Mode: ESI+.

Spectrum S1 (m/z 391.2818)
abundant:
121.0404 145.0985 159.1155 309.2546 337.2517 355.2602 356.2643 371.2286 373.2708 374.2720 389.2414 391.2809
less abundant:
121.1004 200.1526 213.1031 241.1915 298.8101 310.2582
Composition C24H39O4+; not identified further. RT = 5.1 min

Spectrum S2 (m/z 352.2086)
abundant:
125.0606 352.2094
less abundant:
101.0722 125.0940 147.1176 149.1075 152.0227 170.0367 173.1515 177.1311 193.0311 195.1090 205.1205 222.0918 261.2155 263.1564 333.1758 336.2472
Composition C17H31NNaO5+; not identified further. This ion alone may not settle the call. RT = 5.2 min

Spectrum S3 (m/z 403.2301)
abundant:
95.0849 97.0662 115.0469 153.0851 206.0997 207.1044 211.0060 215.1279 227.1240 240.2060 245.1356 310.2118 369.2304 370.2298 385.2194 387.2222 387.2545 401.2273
Losses from the precursor: H2O to 385.2194. No formula scored well. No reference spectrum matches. RT = 5.3 min

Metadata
Organism or sample type: Homo sapiens
Acquired on: maXis
Run details: material: skin swab, chest; method: reverse phase C18, positive ESI, Maxis Impact II; clinical group: healthy; time: Week 12
Title: Lululemon clothes study
Keywords: clothes, beauty
Accession: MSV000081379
